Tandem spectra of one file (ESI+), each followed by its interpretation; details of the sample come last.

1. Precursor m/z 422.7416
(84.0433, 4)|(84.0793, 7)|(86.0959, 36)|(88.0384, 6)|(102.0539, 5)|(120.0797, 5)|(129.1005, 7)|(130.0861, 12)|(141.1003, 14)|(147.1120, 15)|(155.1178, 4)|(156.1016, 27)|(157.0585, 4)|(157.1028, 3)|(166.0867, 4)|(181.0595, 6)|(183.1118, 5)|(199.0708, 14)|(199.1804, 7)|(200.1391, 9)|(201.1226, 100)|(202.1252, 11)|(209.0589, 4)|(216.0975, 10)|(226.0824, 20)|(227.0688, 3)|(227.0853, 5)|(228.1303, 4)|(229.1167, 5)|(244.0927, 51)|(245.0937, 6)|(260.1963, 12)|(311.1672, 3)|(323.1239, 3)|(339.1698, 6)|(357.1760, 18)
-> Fragments with one fitting formula: 156.1016 C8H14NO2+, 147.1120 C6H15N2O2+, 130.0861 C6H12NO2+, 88.0384 C3H6NO2+, 86.0959 C5H12N+. Often a marker: 86.0959 (leucine or isoleucine immonium); isomers are possible. No formula scored well. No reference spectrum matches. Elutes at 3.3 min.

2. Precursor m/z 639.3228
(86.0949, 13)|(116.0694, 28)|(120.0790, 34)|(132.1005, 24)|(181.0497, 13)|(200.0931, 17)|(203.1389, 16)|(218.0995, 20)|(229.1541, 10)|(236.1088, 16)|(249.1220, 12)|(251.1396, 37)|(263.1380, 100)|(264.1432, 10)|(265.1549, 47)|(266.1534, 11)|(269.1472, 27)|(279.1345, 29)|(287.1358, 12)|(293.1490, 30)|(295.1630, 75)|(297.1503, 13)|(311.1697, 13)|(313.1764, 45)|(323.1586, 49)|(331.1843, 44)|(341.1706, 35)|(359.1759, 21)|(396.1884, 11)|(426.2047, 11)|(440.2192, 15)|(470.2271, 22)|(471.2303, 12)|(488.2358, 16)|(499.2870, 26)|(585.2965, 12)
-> Best ion formula, uncertain: C30H47N4O11+. Elutes at 3.3 min.
Peak assignments: 116.0694 = C5H10NO2+; 132.1005 = C6H14NO2+; 200.0931 = C12H12N2O+•; 203.1389 = C9H19N2O3+; 229.1541 = C11H21N2O3+; 249.1220 = C13H17N2O3+; 251.1396 = C16H17N3+•; 263.1380 = C14H19N2O3+; 265.1549 = C14H21N2O3+; 266.1534 = C18H20NO+; 269.1472 = C13H21N2O4+; 279.1345 = C17H17N3O+•; 287.1358 = C13H21NO6+•; 293.1490 = C15H21N2O4+; 295.1630 = C15H23N2O4+; 313.1764 = C18H23N3O2+•; 323.1586 = C16H23N2O5+; 331.1843 = C15H27N2O6+; 341.1706 = C16H25N2O6+; 359.1759 = C11H27N4O9+; 396.1884 = C19H28N2O7+•; 426.2047 = C16H32N3O10+; 440.2192 = C17H34N3O10+; 470.2271 = C27H34O7+•; 471.2303 = C22H35N2O9+; 488.2358 = C25H34N3O7+; 585.2965 = C28H45N2O11+
Candidates for C30H46N4O11 [M+H]+, with the chance of each: CC(C)CC(NC(=O)C(NCC(=O)C(O)C(O)C(O)CO)C(C)O)C(=O)NC(Cc1ccccc1)C(=O)N1CCCC1C(=O)O (in silico) (0.14); not listed (0.86)

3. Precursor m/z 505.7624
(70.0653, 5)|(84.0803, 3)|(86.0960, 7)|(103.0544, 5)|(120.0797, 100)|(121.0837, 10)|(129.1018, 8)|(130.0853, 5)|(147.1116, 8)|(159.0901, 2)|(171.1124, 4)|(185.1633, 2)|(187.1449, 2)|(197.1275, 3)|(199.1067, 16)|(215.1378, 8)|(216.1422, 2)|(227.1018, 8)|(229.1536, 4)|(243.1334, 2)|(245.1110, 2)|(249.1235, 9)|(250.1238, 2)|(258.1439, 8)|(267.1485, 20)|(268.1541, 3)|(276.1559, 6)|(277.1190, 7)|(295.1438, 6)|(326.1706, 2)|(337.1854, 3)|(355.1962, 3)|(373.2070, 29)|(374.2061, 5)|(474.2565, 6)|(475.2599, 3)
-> Fragments with one fitting formula: 147.1116 C6H15N2O2+, 129.1018 C6H13N2O+, 120.0797 C8H10N+, 86.0960 C5H12N+, 70.0653 C4H8N+. Often a marker: 120.0797 (phenylalanine immonium); isomers are possible. No formula scored well. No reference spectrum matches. Elutes at 3.4 min.

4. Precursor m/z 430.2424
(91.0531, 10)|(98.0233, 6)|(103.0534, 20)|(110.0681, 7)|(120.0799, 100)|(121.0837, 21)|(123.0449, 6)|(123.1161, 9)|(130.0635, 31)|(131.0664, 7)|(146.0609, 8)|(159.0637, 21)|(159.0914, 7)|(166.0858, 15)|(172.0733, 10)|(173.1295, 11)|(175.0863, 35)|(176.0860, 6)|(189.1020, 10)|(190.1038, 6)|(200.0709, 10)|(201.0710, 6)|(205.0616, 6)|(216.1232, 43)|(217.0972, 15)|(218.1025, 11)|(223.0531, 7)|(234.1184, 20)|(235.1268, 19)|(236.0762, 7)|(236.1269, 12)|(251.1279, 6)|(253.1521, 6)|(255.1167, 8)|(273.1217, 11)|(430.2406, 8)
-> Best ion formula, uncertain: C21H36NO8+. This scan alone may not settle the call. Elutes at 3.4 min.
Peak assignments: 91.0531 = C7H7+; 98.0233 = C4H4NO2+; 103.0534 = C8H7+; 120.0799 = C8H10N+; 123.1161 = C9H15+; 130.0635 = C9H8N+; 159.0637 = C7H11O4+; 166.0858 = C9H12NO2+; 216.1232 = C10H18NO4+; 218.1025 = C9H16NO5+; 236.0762 = C8H14NO7+; 236.1269 = C13H18NO3+; 251.1279 = C14H19O4+; 430.2406 = precursor
Candidates for C21H35NO8 [M+H]+, with the chance of each: COC(=O)CCC(=O)OCCN1C(C)(C)CC(OC(=O)CCC(=O)OC)CC1(C)C (0.27); CC1(C)CC(OC(=O)CCCC(=O)O)CC(C)(C)N1CCOC(=O)CCCC(=O)O (in silico) (0.03); not listed (0.70)

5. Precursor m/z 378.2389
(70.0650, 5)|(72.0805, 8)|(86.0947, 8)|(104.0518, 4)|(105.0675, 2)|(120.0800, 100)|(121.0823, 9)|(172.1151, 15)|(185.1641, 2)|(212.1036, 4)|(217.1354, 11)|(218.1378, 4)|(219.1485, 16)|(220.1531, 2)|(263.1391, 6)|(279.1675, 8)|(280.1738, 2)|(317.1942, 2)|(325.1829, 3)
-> Ion C20H32N3O4+, likely [M+H]+ of C20H31N3O4; structure open. Elutes at 3.4 min.
Peak assignments: 70.0650 = C4H8N+; 72.0805 = C4H10N+; 120.0800 = C8H10N+; 219.1485 = C13H19N2O+; 263.1391 = C14H19N2O3+; 279.1675 = C15H23N2O3+
Candidates for C20H31N3O4 [M+H]+, with the chance of each: Phe-Val-Ile, CCC(C)C(NC(=O)C(NC(=O)C(N)Cc1ccccc1)C(C)C)C(=O)O (0.05); Phe-Leu-Val, CC(C)CC(NC(=O)C(N)Cc1ccccc1)C(=O)NC(C(=O)O)C(C)C (0.05); Phe-Ile-Val, CCC(C)C(NC(=O)C(N)Cc1ccccc1)C(=O)NC(C(=O)O)C(C)C (0.04); not listed (0.86)

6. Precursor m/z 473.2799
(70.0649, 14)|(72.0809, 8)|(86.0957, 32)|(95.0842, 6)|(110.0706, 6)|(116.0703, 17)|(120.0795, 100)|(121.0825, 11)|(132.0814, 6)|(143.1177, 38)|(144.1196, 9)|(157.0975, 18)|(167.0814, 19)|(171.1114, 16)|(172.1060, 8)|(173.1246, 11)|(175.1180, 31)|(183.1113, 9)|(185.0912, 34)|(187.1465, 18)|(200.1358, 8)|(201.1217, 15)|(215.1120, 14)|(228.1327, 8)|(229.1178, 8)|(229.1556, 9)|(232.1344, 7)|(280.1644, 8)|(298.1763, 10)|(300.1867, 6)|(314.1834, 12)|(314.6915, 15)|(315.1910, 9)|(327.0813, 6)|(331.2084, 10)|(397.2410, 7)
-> Ion C22H41N4O5S+, likely [M+H]+ of C22H40N4O5S; structure open. This scan alone may not settle the call. Elutes at 3.5 min.
Peak assignments: 70.0649 = C4H8N+; 72.0809 = C4H10N+; 86.0957 = C5H12N+; 95.0842 = C7H11+; 110.0706 = C5H8N3+; 116.0703 = C5H10NO2+; 120.0795 = C8H10N+; 143.1177 = C7H15N2O+; 167.0814 = C8H11N2O2+; 171.1114 = C8H15N2O2+; 175.1180 = C6H15N4O2+; 183.1113 = C9H15N2O2+; 185.0912 = C8H13N2O3+; 187.1465 = C14H19+; 201.1217 = C9H17N2O3+; 215.1120 = C8H15N4O3+; 228.1327 = C10H18N3O3+; 229.1178 = C10H17N2O4+; 280.1644 = C14H22N3O3+; 314.1834 = C15H26N2O5+•; 315.1910 = C15H27N2O5+

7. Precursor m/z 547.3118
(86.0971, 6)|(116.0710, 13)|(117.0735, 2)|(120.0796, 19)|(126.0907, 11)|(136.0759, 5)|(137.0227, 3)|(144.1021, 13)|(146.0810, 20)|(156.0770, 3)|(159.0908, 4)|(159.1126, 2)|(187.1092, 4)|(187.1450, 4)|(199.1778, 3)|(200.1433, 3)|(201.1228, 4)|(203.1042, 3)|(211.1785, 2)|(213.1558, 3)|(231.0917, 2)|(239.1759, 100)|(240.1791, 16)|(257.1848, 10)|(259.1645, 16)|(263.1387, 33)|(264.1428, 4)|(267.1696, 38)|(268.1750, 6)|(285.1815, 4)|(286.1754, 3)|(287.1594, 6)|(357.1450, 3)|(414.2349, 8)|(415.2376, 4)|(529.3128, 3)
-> Ion C28H43N4O7+, likely [M+H]+ of C28H42N4O7; structure open. Elutes at 3.5 min.
Peak assignments: 116.0710 = C5H10NO2+; 120.0796 = C8H10N+; 126.0907 = C7H12NO+; 136.0759 = C8H10NO+; 144.1021 = C7H14NO2+; 146.0810 = C6H12NO3+; 159.0908 = C10H11N2+; 201.1228 = C9H17N2O3+; 257.1848 = C13H25N2O3+; 259.1645 = C12H23N2O4+; 263.1387 = C14H19N2O3+; 267.1696 = C14H23N2O3+; 287.1594 = C13H23N2O5+; 414.2349 = C23H32N3O4+

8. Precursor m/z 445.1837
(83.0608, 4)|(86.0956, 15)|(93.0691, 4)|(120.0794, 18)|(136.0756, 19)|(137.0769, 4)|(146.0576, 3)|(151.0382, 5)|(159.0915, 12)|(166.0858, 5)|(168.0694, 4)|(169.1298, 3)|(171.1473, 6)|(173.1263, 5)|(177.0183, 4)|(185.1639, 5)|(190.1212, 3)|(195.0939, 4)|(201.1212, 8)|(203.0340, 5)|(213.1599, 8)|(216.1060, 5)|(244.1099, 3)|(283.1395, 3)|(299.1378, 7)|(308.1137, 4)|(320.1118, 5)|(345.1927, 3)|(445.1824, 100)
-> Fragments with one fitting formula: 136.0756 C8H10NO+, 120.0794 C8H10N+, 93.0691 C7H9+, 86.0956 C5H12N+, 83.0608 C4H7N2+. Often a marker: 136.0756 (tyrosine immonium), 120.0794 (phenylalanine immonium), 86.0956 (leucine or isoleucine immonium); isomers are possible. No formula scored well. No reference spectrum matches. Elutes at 3.6 min.

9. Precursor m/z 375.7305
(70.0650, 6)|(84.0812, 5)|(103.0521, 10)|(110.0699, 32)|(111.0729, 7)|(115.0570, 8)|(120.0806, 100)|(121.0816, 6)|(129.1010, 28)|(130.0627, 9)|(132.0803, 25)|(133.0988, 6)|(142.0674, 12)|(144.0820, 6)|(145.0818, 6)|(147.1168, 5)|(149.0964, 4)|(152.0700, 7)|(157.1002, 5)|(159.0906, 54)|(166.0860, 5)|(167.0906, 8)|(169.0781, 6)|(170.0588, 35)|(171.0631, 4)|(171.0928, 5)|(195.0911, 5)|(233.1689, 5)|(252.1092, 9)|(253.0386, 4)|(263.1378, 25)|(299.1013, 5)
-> Fragments with one fitting formula: 159.0906 C10H11N2+, 157.1002 C12H13+, 152.0700 C8H10NO2+, 147.1168 C11H15+, 132.0803 C9H10N+, 120.0806 C8H10N+, 110.0699 C5H8N3+, 70.0650 C4H8N+. Often a marker: 159.0906 (tryptophan immonium), 120.0806 (phenylalanine immonium), 110.0699 (histidine immonium); isomers are possible. No formula scored well. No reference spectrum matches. Elutes at 3.6 min.

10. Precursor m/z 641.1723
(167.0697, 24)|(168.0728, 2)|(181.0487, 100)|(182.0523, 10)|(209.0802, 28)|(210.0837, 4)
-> Best ion formula, uncertain: C28H33O17+. Elutes at 3.6 min.
Peak assignments: 167.0697 = C9H11O3+; 181.0487 = C9H9O4+; 209.0802 = C11H13O4+

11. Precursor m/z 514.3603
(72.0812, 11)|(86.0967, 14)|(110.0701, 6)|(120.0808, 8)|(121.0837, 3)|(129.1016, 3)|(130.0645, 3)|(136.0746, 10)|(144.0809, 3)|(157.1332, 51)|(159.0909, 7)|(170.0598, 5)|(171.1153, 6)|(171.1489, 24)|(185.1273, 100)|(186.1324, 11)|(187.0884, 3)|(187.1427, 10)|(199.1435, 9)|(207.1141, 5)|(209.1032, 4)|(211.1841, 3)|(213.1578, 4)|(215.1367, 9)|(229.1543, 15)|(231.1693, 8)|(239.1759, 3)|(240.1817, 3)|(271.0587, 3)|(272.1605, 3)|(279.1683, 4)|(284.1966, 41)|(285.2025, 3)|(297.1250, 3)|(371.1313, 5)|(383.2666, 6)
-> Ion C25H48N5O6+, likely [M+H]+ of C25H47N5O6; structure open. Elutes at 3.7 min.
Peak assignments: 72.0812 = C4H10N+; 86.0967 = C5H12N+; 110.0701 = C5H8N3+; 120.0808 = C8H10N+; 136.0746 = C8H10NO+; 157.1332 = C8H17N2O+; 159.0909 = C10H11N2+; 170.0598 = C11H8NO+; 171.1153 = C13H15+; 171.1489 = C9H19N2O+; 185.1273 = C9H17N2O2+; 187.1427 = C9H19N2O2+; 199.1435 = C10H19N2O2+; 213.1578 = C11H21N2O2+; 229.1543 = C11H21N2O3+; 231.1693 = C11H23N2O3+; 279.1683 = C15H23N2O3+; 383.2666 = C24H35N2O2+

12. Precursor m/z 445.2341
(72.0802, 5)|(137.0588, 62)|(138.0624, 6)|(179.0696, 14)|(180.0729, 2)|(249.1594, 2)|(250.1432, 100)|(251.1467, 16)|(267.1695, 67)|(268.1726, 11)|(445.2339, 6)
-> Tentatively JBIR-94, COc1cc(CCC(=O)NCCCCNC(=O)CCc2ccc(O)c(OC)c2)ccc1O (C24H32N2O6, [M+H]+). Likely class: Phenols. Elutes at 3.7 min.
Peak assignments: 72.0802 = C4H10N+; 137.0588 = C8H9O2+; 179.0696 = C10H11O3+; 250.1432 = C14H20NO3+; 267.1695 = C14H23N2O3+; 445.2339 = precursor
Candidates for C24H32N2O6 [M+H]+, with the chance of each: JBIR-94, COc1cc(CCC(=O)NCCCCNC(=O)CCc2ccc(O)c(OC)c2)ccc1O (0.69); not listed (0.31)

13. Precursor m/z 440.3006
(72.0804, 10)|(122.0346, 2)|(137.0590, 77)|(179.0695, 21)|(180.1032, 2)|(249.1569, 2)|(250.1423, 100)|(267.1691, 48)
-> Best ion formula, uncertain: C24H42NO6+. This scan alone may not settle the call. Elutes at 3.7 min.
Peak assignments: 137.0590 = C8H9O2+; 179.0695 = C10H11O3+; 250.1423 = C14H20NO3+

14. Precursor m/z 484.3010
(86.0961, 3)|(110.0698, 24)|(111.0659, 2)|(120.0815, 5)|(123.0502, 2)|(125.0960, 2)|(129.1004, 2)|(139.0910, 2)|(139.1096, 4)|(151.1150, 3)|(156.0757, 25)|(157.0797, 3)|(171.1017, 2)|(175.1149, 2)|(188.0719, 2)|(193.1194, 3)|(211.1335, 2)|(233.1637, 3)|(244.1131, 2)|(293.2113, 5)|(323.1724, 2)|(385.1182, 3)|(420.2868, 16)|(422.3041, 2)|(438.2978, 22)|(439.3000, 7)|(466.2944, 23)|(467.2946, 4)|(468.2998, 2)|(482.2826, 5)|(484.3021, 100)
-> Best ion formula, uncertain: C24H42N3O7+. This scan alone may not settle the call. Elutes at 3.8 min.

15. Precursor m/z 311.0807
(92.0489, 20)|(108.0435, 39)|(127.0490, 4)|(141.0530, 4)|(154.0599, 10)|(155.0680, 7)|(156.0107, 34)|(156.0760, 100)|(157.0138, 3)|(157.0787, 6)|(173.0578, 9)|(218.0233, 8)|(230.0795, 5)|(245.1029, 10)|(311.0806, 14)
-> [M+H]+ of C12H14N4O4S, probably Sulfadimethoxine, COc1cc(NS(=O)(=O)c2ccc(N)cc2)nc(OC)n1. Likely class: Benzene and substituted derivatives. Elutes at 3.8 min.
Peak assignments: 92.0489 = C6H6N+ (*c1ccc(N)cc1); 108.0435 = C6H6NO+; 154.0599 = C6H8N3O2+ (*Nc1cc(OC)nc(OC)n1); 156.0107 = C6H6NO2S+ (*S(=O)(=O)c1ccc(N)cc1); 156.0760 = C6H10N3O2+ (*Nc1cc(OC)nc(OC)n1); 245.1029 = C12H13N4O2+; 311.0806 = precursor
Candidates for C12H14N4O4S [M+H]+, with the chance of each: Sulfadimethoxine, COc1cc(NS(=O)(=O)c2ccc(N)cc2)nc(OC)n1 (0.79); sulphamoprine, COc1cc(OC)nc(NS(=O)(=O)c2ccc(N)cc2)n1 (0.09); Sulfadoxine, COc1ncnc(NS(=O)(=O)c2ccc(N)cc2)c1OC (0.05); not listed (0.07)

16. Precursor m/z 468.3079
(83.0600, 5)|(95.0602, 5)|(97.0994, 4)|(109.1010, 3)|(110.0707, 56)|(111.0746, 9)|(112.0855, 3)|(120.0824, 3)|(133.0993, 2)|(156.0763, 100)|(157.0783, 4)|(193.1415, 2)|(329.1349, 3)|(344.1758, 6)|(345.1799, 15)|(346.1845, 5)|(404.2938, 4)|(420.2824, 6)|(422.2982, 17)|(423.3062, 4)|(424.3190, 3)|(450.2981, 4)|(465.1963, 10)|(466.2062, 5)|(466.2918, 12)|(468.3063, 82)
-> Best ion formula, uncertain: C24H42N3O6+. This scan alone may not settle the call. Elutes at 3.9 min.
Peak assignments: 83.0600 = C4H7N2+; 95.0602 = C5H7N2+; 110.0707 = C5H8N3+; 156.0763 = C6H10N3O2+; 420.2824 = C23H38N3O4+; 422.2982 = C23H40N3O4+; 468.3063 = precursor

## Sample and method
Species: Mus musculus
MS platform: maXis
Study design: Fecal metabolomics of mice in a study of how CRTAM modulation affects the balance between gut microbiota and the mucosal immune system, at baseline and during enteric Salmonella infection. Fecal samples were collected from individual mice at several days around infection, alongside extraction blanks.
Sample: material: feces; sex: female; time: day 11; treatment: Salmonella infection; method: C18 reverse phase, positive ESI, Bruker maXis Impact; health: unhealthy (Salmonella infected); extract: 50% methanol
Project: SEED - Mouse Fecal Samples
